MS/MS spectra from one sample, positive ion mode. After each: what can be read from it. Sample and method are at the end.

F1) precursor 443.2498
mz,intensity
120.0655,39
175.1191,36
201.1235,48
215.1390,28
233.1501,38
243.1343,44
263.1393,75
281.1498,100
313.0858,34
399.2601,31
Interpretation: Best ion formula, uncertain: C20H35N4O7+. Confidence 0.84. Elutes at 2.4 min.
Fragment ions: 120.0655 C4H10NO3+ | 175.1191 C6H15N4O2+ | 201.1235 C9H17N2O3+ | 215.1390 C10H19N2O3+ | 233.1501 C10H21N2O4+ | 243.1343 C11H19N2O4+ | 263.1393 C14H19N2O3+ (C6H16N2O4 lost) | 281.1498 C14H21N2O4+ (C6H14N2O3 lost) | 399.2601 C19H35N4O5+ (CO2 lost)

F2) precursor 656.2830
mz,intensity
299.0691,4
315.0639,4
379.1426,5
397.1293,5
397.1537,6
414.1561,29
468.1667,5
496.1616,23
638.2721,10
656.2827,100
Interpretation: Precursor loses H2O to 638.2721. Candidate ion formulas, none certain: C36H43NNaO9+ (93% of fragment height). Elutes at 2.4 min.

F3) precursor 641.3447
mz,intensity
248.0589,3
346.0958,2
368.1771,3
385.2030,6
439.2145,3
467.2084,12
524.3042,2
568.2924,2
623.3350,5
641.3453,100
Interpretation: Precursor loses H2O to 623.3350. Candidate ion formulas, none certain: C30H54N2NaO9S+ (97% of fragment height). Elutes at 2.4 min.

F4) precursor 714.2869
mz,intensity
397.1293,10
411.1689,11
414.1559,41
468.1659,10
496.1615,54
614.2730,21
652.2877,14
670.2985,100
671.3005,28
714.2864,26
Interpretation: Precursor loses CO2 to 670.2985. Candidate ion formulas, none certain: C35H44N3O13+ (82% of fragment height). Elutes at 2.4 min.

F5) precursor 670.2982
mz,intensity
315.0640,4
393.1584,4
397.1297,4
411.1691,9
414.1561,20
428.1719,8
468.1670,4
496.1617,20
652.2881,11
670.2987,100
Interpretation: Precursor loses H2O to 652.2881. Candidate ion formulas, none certain: C34H44N3O11+ (96% of fragment height). Elutes at 2.5 min.

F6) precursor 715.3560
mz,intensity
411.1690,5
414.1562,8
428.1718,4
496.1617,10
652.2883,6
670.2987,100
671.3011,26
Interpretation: Precursor loses C2H7N to 670.2987. Candidate ion formulas, none certain: C39H52N2NaO9+ (85% of fragment height). Elutes at 2.5 min.

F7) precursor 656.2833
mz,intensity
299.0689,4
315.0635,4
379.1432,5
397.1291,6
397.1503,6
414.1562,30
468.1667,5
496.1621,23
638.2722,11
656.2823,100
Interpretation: Precursor loses H2O to 638.2722. Candidate ion formulas, none certain: C36H43NNaO9+ (93% of fragment height). Elutes at 2.5 min.

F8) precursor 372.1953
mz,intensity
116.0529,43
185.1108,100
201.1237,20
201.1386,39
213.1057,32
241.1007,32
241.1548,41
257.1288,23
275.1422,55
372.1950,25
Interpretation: C17H30N3O4S+; most likely C17H29N3O4S as [M+H]+. No structure assigned. A better scan would help confirm this. Confidence 0.75. Elutes at 2.6 min.
Fragment ions: 116.0529 C5H10NS+ | 185.1108 C9H17N2S+ (C8H13NO4 lost) | 201.1237 C9H17N2O3+ (C8H13NOS lost) | 201.1386 C13H17N2+ (C4H13NO4S lost) | 213.1057 C10H17N2OS+ (C7H13NO3 lost) | 241.1007 C11H17N2O2S+ (C6H13NO2 lost) | 241.1548 C12H21N2O3+ (C5H9NOS lost) | 257.1288 C15H17N2O2+ (C2H13NO2S lost) | 275.1422 C12H23N2O3S+ (C5H7NO lost) | 372.1950 C17H30N3O4S+ (precursor)

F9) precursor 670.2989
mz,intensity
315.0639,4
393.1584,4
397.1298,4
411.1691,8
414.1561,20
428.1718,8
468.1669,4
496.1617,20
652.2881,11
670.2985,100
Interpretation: Precursor loses H2O to 652.2881. Elutes at 2.6 min.

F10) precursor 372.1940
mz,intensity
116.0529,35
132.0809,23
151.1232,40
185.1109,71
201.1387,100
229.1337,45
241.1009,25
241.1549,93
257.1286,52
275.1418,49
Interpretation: Small ions: 151.1232 C9H15N2+, 132.0809 C9H10N+. Elutes at 2.7 min.

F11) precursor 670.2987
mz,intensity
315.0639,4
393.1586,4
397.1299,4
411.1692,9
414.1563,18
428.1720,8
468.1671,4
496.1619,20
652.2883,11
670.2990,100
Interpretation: Precursor loses H2O to 652.2883. Candidate ion formulas, none certain: C34H44N3O11+ (96% of fragment height). Elutes at 2.7 min.

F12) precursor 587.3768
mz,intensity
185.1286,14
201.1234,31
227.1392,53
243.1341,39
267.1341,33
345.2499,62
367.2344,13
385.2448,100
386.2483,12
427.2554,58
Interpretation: Likely CC(=O)NCCCCCNC(=O)CCC(=O)NCCCCCN(O)C(=O)CCC(=O)NCCCCCN(O)C(C)=O or a close isomer (C27H50N6O8, [M+H]+). Likely class: Fatty Acyls. Confidence 0.86. Elutes at 2.7 min.
Fragment ions: 185.1286 C9H17N2O2+ | 201.1234 C9H17N2O3+ | 227.1392 C11H19N2O3+ | 243.1341 C11H19N2O4+ | 267.1341 C13H19N2O4+ | 345.2499 C16H33N4O4+ | 385.2448 C18H33N4O5+ | 427.2554 C20H35N4O6+ (C7H16N2O2 lost)
Ranked candidates for C27H50N6O8 [M+H]+: 0.15 CC(=O)NCCCCCNC(=O)CCC(=O)NCCCCCN(O)C(=O)CCC(=O)NCCCCCN(O)C(C)=O | 0.07 CC(=O)NCCCCCNC(=O)CCC(=O)N(O)CCCCCNC(=O)CCC(=O)N(O)CCCCCNC(C)=O | 0.78 something else

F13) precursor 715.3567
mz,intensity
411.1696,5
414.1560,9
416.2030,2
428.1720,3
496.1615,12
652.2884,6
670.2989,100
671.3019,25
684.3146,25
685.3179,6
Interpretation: Precursor loses CH5N to 684.3146, C2H7N to 670.2989. Elutes at 2.8 min.

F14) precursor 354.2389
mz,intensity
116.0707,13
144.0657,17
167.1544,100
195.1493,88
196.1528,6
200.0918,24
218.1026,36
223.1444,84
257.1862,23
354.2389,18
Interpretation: C18H32N3O4+; most likely C18H31N3O4 as [M+H]+. No structure assigned. Confidence 0.72. Elutes at 2.8 min.
Fragment ions: 116.0707 C5H10NO2+ | 144.0657 C6H10NO3+ | 167.1544 C10H19N2+ (C8H13NO4 lost) | 195.1493 C11H19N2O+ (C7H13NO3 lost) | 200.0918 C9H14NO4+ (C9H18N2 lost) | 223.1444 C12H19N2O2+ (C6H13NO2 lost) | 257.1862 C13H25N2O3+ (C5H7NO lost) | 354.2389 C18H32N3O4+ (precursor)

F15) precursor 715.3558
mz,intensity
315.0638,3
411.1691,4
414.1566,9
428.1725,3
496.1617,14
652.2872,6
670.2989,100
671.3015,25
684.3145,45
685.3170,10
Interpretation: Precursor loses CH5N to 684.3145, C2H7N to 670.2989. Elutes at 2.8 min.

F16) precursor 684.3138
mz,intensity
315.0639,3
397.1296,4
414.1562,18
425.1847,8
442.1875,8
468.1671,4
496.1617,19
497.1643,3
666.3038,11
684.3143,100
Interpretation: Precursor loses H2O to 666.3038. Candidate ion formulas, none certain: C38H47NNaO9+ (92% of fragment height); C35H46N3O11+ (96% of fragment height). Elutes at 2.8 min.

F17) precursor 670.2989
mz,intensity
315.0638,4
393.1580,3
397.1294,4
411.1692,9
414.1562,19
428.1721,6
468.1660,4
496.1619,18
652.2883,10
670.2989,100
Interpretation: Precursor loses H2O to 652.2883. Elutes at 2.8 min.

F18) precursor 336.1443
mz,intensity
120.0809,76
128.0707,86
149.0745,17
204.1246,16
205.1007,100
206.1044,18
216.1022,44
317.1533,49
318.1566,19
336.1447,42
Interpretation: Best ion formula, uncertain: C17H22NO6+. A better scan would help confirm this. Confidence 0.89. Elutes at 2.9 min.
Fragment ions: 120.0809 C8H10N+ | 128.0707 C6H10NO2+ | 205.1007 C16H13+ (CH9NO6 lost) | 216.1022 C13H14NO2+ (C4H8O4 lost) | 336.1447 C17H22NO6+ (precursor)

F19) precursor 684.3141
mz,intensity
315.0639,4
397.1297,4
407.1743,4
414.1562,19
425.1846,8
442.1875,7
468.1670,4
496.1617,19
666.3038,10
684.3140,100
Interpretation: Precursor loses H2O to 666.3038. Candidate ion formulas, none certain: C35H46N3O11+ (96% of fragment height). Elutes at 2.9 min.

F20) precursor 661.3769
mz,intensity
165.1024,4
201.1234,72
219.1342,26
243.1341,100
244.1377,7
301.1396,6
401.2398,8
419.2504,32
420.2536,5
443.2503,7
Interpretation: Tentatively N-Succinyldesferrioxamine B, CC(=O)N(O)CCCCCNC(=O)CCC(=O)N(O)CCCCCNC(=O)CCC(=O)N(O)CCCCCNC(=O)CCC(=O)O (C29H52N6O11, [M+H]+). Likely class: Fatty Acyls. Confidence 0.52. Elutes at 2.9 min.
Fragment ions: 165.1024 C9H13N2O+ | 201.1234 C9H17N2O3+ | 219.1342 C9H19N2O4+ | 243.1341 C11H19N2O4+ | 301.1396 C13H21N2O6+ | 419.2504 C18H35N4O7+
Ranked candidates for C29H52N6O11 [M+H]+: 0.52 N-Succinyldesferrioxamine B, CC(=O)N(O)CCCCCNC(=O)CCC(=O)N(O)CCCCCNC(=O)CCC(=O)N(O)CCCCCNC(=O)CCC(=O)O | 0.48 something else

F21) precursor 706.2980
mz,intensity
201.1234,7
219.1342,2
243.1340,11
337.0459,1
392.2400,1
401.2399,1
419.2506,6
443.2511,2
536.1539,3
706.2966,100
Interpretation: No confident match or formula. Elutes at 2.9 min.

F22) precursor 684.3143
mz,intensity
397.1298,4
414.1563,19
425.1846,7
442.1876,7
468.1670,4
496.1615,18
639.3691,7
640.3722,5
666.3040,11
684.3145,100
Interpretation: Precursor loses H2O to 666.3040. Elutes at 3.0 min.

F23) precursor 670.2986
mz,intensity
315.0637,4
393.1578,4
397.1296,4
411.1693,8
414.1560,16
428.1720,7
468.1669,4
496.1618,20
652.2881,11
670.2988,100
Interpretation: Precursor loses H2O to 652.2881. Elutes at 3.0 min.

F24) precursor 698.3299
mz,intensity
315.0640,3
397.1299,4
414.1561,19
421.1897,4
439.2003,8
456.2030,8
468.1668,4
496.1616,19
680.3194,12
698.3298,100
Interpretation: Precursor loses H2O to 680.3194. Candidate ion formulas, none certain: C39H49NNaO9+ (92% of fragment height). Elutes at 3.1 min.

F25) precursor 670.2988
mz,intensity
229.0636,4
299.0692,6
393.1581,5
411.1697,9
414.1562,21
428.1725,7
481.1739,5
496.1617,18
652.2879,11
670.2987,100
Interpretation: Precursor loses H2O to 652.2879. Elutes at 3.1 min.

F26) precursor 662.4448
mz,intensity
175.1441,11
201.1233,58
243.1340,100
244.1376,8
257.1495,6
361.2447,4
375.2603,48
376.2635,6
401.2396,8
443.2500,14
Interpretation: C30H60N7O9+; most likely C30H56N6O9 as [M+NH4]+. No structure assigned. Confidence 0.73. Elutes at 3.2 min.
Fragment ions: 175.1441 C8H19N2O2+ | 201.1233 C9H17N2O3+ | 243.1340 C11H19N2O4+ | 257.1495 C12H21N2O4+ | 375.2603 C17H35N4O5+ | 401.2396 C18H33N4O6+ | 443.2500 C20H35N4O7+
Ranked candidates for C30H56N6O9 [M+NH4]+: 0.13 CC(=O)N(O)CCCCCNC(=O)CCC(=O)N(O)CCCCCNC(=O)CCC(=O)N(O)CCCCCNC(=O)CC(C)C | 0.06 CCCC(=O)N(O)CCCCCNC(=O)CCC(=O)N(O)CCCCCNC(=O)CCC(=O)N(O)CCCCCNC(=O)CC (in silico) | 0.03 CCCCC(=O)NCCCCCN(O)C(=O)CCC(=O)NCCCCCN(O)C(=O)CCC(=O)NCCCCCN(O)C(C)=O | 0.78 something else

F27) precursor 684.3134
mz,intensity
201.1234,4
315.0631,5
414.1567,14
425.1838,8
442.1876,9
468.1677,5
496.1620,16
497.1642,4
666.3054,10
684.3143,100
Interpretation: Candidate ion formulas, none certain: C35H46N3O11+ (91% of fragment height). Elutes at 3.2 min.

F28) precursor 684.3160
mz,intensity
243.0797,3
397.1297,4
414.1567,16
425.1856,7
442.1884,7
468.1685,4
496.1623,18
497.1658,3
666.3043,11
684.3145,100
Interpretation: Precursor loses H2O to 666.3043. Candidate ion formulas, none certain: C32H50N3O11S+ (89% of fragment height). Elutes at 3.2 min.

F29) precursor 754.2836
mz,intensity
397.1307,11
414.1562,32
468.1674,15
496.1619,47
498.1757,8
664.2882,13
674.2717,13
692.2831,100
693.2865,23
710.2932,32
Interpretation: Precursor loses CO2 to 710.2932. Candidate ion formulas, none certain: C38H48N3O9S2+ (97% of fragment height). Elutes at 3.2 min.

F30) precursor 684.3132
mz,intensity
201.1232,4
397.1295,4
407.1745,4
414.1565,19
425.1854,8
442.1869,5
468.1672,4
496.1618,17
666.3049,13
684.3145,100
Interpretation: Candidate ion formulas, none certain: C35H46N3O11+ (93% of fragment height). Elutes at 3.2 min.

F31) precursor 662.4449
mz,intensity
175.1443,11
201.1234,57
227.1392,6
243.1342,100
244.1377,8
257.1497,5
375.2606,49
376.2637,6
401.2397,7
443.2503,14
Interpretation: C30H60N7O9+; most likely C30H56N6O9 as [M+NH4]+. No structure assigned. Confidence 0.73. Elutes at 3.2 min.
Fragment ions: 175.1443 C8H19N2O2+ | 201.1234 C9H17N2O3+ | 227.1392 C11H19N2O3+ | 243.1342 C11H19N2O4+ | 257.1497 C12H21N2O4+ | 375.2606 C17H35N4O5+ | 401.2397 C18H33N4O6+ | 443.2503 C20H35N4O7+
Ranked candidates for C30H56N6O9 [M+NH4]+: 0.13 CC(=O)N(O)CCCCCNC(=O)CCC(=O)N(O)CCCCCNC(=O)CCC(=O)N(O)CCCCCNC(=O)CC(C)C | 0.06 CCCC(=O)N(O)CCCCCNC(=O)CCC(=O)N(O)CCCCCNC(=O)CCC(=O)N(O)CCCCCNC(=O)CC (in silico) | 0.03 CCCCC(=O)NCCCCCN(O)C(=O)CCC(=O)NCCCCCN(O)C(=O)CCC(=O)NCCCCCN(O)C(C)=O | 0.78 something else

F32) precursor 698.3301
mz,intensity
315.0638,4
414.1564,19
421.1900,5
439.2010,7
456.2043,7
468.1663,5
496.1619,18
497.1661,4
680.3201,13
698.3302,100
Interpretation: Precursor loses H2O to 680.3201. Elutes at 3.3 min.

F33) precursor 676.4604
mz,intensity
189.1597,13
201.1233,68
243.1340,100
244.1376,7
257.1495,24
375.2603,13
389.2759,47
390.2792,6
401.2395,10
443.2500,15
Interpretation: C31H62N7O9+; most likely C31H58N6O9 as [M+NH4]+. No structure assigned. Confidence 0.80. Elutes at 3.3 min.
Fragment ions: 189.1597 C9H21N2O2+ | 201.1233 C9H17N2O3+ | 243.1340 C11H19N2O4+ | 257.1495 C12H21N2O4+ | 375.2603 C17H35N4O5+ | 389.2759 C18H37N4O5+ | 401.2395 C18H33N4O6+ | 443.2500 C20H35N4O7+
Ranked candidates for C31H58N6O9 [M+NH4]+: 0.15 CCCC(=O)N(O)CCCCCNC(=O)CCC(=O)N(O)CCCCCNC(=O)CCC(=O)N(O)CCCCCNC(=O)C(C)C (in silico) | 0.04 CCCCCC(=O)NCCCCCN(O)C(=O)CCC(=O)NCCCCCN(O)C(=O)CCC(=O)NCCCCCN(O)C(C)=O | 0.04 CCCC(=O)NCCCCCN(O)C(=O)CCC(=O)NCCCCCN(O)C(=O)CCC(=O)NCCCCCN(O)C(=O)CCC (in silico) | 0.77 something else

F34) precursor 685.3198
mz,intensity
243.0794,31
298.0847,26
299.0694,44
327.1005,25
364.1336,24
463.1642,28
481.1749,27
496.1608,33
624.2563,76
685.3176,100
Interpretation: Not annotated. Elutes at 3.3 min.

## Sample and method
Organism: Chryseobacterium sp. OV705
Acquired on: Q Exactive
Preparation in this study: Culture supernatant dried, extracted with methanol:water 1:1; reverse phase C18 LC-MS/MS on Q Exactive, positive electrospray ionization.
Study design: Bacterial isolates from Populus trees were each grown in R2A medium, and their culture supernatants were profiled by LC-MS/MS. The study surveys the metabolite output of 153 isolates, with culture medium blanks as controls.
Sample: method: C18 reverse phase, positive mode, Q Exactive; strain: Chryseobacterium sp. OV705; extract: methanol-water (1:1); material: culture supernatant; medium: R2A
Title: Populus trees 153 microbial isolates
Repository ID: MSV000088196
